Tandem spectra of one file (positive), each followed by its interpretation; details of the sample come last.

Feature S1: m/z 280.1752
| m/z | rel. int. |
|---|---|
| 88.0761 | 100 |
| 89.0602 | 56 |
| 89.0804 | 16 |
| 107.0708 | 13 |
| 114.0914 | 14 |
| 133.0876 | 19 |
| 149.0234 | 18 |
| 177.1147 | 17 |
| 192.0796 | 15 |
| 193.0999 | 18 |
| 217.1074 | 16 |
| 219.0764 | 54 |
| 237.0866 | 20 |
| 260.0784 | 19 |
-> Tentative composition C12H26NO6+. A better scan would help confirm this. Estimated probability 0.74. RT = 117 s.
Assigned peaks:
m/z 89.0602 C4H9O2+
m/z 107.0708 C4H11O3+
m/z 177.1147 C11H15NO+•
m/z 217.1074 C10H17O5+ (C2H9NO lost)

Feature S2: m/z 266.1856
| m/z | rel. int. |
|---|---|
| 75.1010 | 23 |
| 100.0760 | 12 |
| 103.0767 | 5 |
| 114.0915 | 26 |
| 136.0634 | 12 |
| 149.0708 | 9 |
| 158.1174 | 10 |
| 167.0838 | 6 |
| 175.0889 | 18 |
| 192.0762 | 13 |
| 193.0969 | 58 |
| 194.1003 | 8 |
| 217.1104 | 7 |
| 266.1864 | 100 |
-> Ion formula C14H24N3O2+; adduct and structure open. A better scan would help confirm this. Estimated probability 0.96. RT = 117 s.
Assigned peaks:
m/z 100.0760 C5H10NO+
m/z 114.0915 C6H12NO+
m/z 136.0634 C7H8N2O+•
m/z 149.0708 C8H9N2O+
m/z 158.1174 C8H16NO2+
m/z 193.0969 C10H13N2O2+ (C4H11N lost)
m/z 266.1864 precursor

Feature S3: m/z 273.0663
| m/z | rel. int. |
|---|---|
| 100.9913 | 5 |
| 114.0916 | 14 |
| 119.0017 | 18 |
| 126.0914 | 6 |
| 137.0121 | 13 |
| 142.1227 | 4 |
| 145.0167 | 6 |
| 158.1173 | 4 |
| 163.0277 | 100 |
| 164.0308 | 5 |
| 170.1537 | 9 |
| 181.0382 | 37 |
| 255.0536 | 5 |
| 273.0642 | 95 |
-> Ranked ion formulas (unconfirmed): C7H18N2O5PS+ (61% of fragment height). By mass alone: 114.0916 C6H12NO+. RT = 118 s

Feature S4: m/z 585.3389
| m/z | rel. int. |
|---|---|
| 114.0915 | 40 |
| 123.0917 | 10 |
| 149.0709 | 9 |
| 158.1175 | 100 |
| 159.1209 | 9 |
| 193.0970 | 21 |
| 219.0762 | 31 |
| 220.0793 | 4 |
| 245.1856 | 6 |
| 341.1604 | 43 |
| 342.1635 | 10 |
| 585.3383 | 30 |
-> Ranked ion formulas (unconfirmed): C29H49N2O10+ (87% of fragment height). By mass alone: 123.0917 C7H11N2+. RT = 121 s

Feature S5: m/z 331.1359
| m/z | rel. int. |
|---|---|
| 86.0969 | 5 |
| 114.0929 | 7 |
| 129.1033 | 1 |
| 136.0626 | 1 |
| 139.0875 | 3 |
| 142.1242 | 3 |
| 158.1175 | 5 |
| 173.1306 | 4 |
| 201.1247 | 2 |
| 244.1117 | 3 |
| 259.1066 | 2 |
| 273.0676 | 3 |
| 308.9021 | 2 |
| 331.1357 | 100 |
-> By mass alone: 129.1033 C6H13N2O+, 86.0969 C5H12N+. RT = 121 s

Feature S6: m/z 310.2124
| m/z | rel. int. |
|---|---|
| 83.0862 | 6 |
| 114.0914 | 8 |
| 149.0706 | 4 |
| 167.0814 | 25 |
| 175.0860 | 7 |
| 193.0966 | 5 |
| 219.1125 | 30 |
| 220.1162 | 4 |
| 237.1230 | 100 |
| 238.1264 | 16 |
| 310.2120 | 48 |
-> Tentative composition C16H28N3O3+. Another ion of the same compound would help confirm this. Estimated probability 0.54. RT = 121 s.
Assigned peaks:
m/z 83.0862 C6H11+
m/z 114.0914 C6H12NO+
m/z 167.0814 C8H11N2O2+
m/z 193.0966 C10H13N2O2+
m/z 237.1230 C12H17N2O3+ (C4H11N lost)
m/z 310.2120 precursor

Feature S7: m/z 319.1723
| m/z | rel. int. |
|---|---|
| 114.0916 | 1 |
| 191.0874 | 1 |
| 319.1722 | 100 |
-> Tentative composition C13H28NaO7+. Another ion of the same compound would help confirm this. RT = 122 s

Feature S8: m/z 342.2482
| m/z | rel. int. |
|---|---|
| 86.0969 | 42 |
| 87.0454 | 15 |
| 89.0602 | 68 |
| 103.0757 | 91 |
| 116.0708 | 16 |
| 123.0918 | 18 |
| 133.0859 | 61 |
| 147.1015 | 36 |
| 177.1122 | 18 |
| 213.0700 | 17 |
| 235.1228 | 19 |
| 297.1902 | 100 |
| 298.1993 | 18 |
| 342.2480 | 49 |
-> Tentative composition C15H36NO7+. A better scan would help confirm this. Estimated probability 0.80. RT = 122 s.
Assigned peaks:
m/z 89.0602 C4H9O2+
m/z 103.0757 C5H11O2+
m/z 133.0859 C6H13O3+
m/z 147.1015 C7H15O3+
m/z 177.1122 C8H17O4+
m/z 297.1902 C13H29O7+ (C2H7N lost)
m/z 342.2480 precursor

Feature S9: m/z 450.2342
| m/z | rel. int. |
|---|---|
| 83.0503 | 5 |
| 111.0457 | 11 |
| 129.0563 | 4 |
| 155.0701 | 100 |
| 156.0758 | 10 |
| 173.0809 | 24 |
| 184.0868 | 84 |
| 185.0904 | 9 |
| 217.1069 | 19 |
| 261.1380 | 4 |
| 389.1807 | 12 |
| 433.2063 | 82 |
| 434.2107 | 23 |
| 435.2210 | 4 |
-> Tentatively 1,4,7,14,17,20-hexaoxacyclohexacosane-8,13,21,26-tetrone, O=C1CCCCC(=O)OCCOCCOC(=O)CCCCC(=O)OCCOCCO1 (C20H32O10, [M+NH4]+). Class: Carboxylic acids and derivatives. A better scan would help confirm this. Estimated probability 0.51. RT = 123 s.
Assigned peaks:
m/z 173.0809 C8H13O4+
m/z 217.1069 C10H17O5+
m/z 389.1807 C18H29O9+ (C2H7NO lost)
m/z 433.2063 C20H33O10+ (NH3 lost)
Candidates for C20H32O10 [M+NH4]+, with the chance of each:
1,4,7,14,17,20-hexaoxacyclohexacosane-8,13,21,26-tetrone, O=C1CCCCC(=O)OCCOCCOC(=O)CCCCC(=O)OCCOCCO1: 0.51
something else: 0.49

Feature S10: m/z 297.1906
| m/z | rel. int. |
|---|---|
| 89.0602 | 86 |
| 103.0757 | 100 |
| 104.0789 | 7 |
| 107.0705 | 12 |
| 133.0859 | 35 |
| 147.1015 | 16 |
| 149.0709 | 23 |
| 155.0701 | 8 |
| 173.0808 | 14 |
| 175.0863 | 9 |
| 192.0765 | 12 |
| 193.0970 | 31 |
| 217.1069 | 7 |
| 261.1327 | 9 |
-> [M+H]+ of C13H28O7; a weak lead is hexaethylene glycol monomethyl ether, COCCOCCOCCOCCOCCOCCO or something close to it. Class: Organooxygen compounds. Estimated probability 0.52. RT = 124 s.
Assigned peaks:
m/z 89.0602 C4H9O2+
m/z 103.0757 C5H11O2+
m/z 107.0705 C4H11O3+
m/z 133.0859 C6H13O3+
m/z 147.1015 C7H15O3+
m/z 217.1069 C10H17O5+ (C3H12O2 lost)
Candidates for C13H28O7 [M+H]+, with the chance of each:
hexaethylene glycol monomethyl ether, COCCOCCOCCOCCOCCOCCO: 0.44
something else: 0.56

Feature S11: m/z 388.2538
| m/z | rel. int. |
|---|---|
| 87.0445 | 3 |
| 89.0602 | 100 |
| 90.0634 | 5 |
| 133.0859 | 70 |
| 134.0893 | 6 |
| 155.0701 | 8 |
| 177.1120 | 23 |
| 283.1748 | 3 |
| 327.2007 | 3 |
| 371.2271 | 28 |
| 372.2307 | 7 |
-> [M+NH4]+ of C16H34O9, probably Octaethylene glycol, OCCOCCOCCOCCOCCOCCOCCOCCO. Class: Organooxygen compounds. Estimated probability 0.90. RT = 124 s.
Assigned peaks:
m/z 89.0602 C4H9O2+ from *CCOCCO
m/z 133.0859 C6H13O3+ from *CCOCCOCCO
m/z 177.1120 C8H17O4+ from *CCOCCOCCOCCO
m/z 371.2271 C16H35O9+ (NH3 lost)
Candidates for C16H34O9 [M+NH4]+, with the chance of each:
Octaethylene glycol, OCCOCCOCCOCCOCCOCCOCCOCCO: 0.90
something else: 0.10

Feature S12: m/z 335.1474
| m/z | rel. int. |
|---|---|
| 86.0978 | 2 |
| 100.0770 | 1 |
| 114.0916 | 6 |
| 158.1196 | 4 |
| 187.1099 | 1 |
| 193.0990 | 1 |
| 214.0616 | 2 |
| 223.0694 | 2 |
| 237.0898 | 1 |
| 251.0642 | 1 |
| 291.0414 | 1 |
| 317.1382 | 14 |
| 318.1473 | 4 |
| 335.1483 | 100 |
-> Tentative composition C17H20N4NaO2+. Estimated probability 0.68. RT = 126 s.
Assigned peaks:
m/z 114.0916 C6H12NO+
m/z 187.1099 C11H16NaO+
m/z 214.0616 C11H8N3O2+
m/z 317.1382 C17H18N4NaO+ (H2O lost)
m/z 318.1473 C17H19N4NaO+•
m/z 335.1483 precursor

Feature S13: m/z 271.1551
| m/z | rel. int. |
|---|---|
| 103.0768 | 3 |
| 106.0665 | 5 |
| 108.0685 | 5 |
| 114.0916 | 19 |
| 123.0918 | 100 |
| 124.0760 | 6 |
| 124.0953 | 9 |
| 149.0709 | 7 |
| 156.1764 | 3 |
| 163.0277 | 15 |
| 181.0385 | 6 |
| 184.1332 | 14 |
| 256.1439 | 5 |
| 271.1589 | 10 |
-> Tentative composition C15H19N4O+. Estimated probability 0.54. RT = 127 s.
Assigned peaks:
m/z 114.0916 C6H12NO+
m/z 123.0918 C7H11N2+
m/z 124.0760 C7H10NO+
m/z 149.0709 C8H9N2O+
m/z 271.1589 precursor
Candidates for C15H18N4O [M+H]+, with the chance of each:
1,3-bis(5-amino-2-methylphenyl)urea, Cc1ccc(N)cc1NC(=O)Nc1cc(N)ccc1C: 0.23
1,3-bis(3-amino-4-methylphenyl)urea, Cc1ccc(NC(=O)Nc2ccc(C)c(N)c2)cc1N: 0.07
something else: 0.70

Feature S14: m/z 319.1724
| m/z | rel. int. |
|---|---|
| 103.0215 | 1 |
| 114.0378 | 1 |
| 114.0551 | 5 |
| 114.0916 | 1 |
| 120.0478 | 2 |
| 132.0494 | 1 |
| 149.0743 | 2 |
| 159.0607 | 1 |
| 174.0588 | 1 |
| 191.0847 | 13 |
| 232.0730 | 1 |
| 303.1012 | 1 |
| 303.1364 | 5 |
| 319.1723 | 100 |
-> Ion formula C13H28NaO7+; adduct and structure open. Another ion of the same compound would help confirm this. RT = 127 s

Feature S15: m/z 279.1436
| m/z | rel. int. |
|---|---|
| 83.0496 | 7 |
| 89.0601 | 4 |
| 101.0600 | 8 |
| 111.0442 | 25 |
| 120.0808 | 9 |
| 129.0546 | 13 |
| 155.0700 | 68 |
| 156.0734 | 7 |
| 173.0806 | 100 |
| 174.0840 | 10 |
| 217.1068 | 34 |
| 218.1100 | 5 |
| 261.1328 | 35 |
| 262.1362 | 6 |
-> [M+H]+ of C12H22O7; a weak lead is O=C(CCCCC(=O)OCCOCCO)OCCO or something close to it. Class: Fatty Acyls. Estimated probability 0.52. RT = 127 s.
Assigned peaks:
m/z 83.0496 C5H7O+
m/z 101.0600 C5H9O2+
m/z 111.0442 C6H7O2+
m/z 129.0546 C6H9O3+
m/z 173.0806 C8H13O4+
m/z 217.1068 C10H17O5+ (C2H6O2 lost)
m/z 261.1328 C12H21O6+ (H2O lost)
Candidates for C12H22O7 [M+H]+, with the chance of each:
O=C(CCCCC(=O)OCCOCCO)OCCO: 0.27
6-[2-[2-(2-hydroxyethoxy)ethoxy]ethoxy]-6-oxohexanoic acid, O=C(O)CCCCC(=O)OCCOCCOCCO: 0.03
something else: 0.70

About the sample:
Source: Homo sapiens
Mass spectrometer: Q Exactive
Preparation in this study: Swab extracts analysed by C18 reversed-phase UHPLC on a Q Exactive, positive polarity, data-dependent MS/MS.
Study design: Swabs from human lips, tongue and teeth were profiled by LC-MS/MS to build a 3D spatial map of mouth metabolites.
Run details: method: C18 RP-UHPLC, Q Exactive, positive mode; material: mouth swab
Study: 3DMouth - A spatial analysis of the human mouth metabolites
